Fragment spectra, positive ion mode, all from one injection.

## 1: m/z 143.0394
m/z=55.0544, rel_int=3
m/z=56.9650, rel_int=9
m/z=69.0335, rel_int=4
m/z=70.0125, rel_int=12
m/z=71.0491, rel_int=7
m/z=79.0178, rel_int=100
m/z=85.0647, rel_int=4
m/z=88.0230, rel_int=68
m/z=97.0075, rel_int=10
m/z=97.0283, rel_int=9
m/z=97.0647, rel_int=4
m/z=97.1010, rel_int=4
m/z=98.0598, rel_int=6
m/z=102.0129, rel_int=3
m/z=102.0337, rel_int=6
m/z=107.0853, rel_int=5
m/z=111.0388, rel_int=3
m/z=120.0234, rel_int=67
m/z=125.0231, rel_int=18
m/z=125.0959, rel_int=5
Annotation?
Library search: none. No formula scored well. By mass alone: 98.0598 C5H8NO+, 71.0491 C4H7O+. RT 150 s.

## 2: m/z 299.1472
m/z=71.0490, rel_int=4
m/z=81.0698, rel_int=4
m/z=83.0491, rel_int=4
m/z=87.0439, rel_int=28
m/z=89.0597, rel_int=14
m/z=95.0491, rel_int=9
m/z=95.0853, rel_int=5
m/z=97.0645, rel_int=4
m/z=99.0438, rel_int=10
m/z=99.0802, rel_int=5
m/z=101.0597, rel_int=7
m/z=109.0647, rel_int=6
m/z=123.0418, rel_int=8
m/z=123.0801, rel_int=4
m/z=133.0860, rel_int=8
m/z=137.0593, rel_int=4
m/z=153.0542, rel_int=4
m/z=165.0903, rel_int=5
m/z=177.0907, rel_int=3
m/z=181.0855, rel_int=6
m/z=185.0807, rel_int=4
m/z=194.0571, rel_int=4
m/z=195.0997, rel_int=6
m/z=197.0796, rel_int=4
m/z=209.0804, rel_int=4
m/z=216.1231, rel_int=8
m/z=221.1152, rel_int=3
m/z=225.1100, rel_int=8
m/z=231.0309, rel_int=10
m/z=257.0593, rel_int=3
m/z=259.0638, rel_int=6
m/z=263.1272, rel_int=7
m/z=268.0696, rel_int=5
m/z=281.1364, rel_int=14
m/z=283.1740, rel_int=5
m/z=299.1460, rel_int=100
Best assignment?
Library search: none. No formula scored well. Precursor loses H2O to 281.1364, 2 H2O to 263.1272. By mass alone: 153.0542 C8H9O3+, 133.0860 C6H13O3+, 123.0801 C8H11O+, 109.0647 C7H9O+, 101.0597 C5H9O2+, 99.0802 C6H11O+, 99.0438 C5H7O2+, 97.0645 C6H9O+, 95.0853 C7H11+, 95.0491 C6H7O+, 89.0597 C4H9O2+, 87.0439 C4H7O2+, 83.0491 C5H7O+, 81.0698 C6H9+, 71.0490 C4H7O+. RT 149 s.

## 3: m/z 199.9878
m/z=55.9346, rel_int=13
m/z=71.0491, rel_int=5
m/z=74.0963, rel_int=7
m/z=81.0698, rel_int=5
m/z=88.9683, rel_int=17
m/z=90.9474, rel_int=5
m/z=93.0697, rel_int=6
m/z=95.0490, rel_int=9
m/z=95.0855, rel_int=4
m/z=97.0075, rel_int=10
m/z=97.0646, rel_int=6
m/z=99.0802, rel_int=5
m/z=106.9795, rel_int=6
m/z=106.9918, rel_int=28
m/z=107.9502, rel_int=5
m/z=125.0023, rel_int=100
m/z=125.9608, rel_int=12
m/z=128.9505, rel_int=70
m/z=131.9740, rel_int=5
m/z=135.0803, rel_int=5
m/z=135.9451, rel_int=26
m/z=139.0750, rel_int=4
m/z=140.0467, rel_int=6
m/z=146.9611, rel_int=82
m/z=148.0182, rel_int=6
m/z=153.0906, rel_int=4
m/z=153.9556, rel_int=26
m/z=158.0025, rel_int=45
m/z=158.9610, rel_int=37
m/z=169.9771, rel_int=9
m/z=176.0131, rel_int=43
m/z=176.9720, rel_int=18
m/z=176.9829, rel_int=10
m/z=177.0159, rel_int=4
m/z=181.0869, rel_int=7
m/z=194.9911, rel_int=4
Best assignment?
Probably not a sample metabolite as such: iron adduct ion, FeC5H8N2O3+. Estimated probability 0.95. RT 148 s.

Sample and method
Source given for the study: built environment
Acquired on: Q Exactive
Study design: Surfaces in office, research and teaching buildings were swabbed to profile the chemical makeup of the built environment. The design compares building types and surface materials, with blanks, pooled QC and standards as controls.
Sample metadata: extract: 50% ethanol; material: linoleum surface swab; surface location: floor_Lab; setting: research building; method: C18 positive ESI Q Exactive Plus
Dataset: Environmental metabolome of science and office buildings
Keywords: built environment
MassIVE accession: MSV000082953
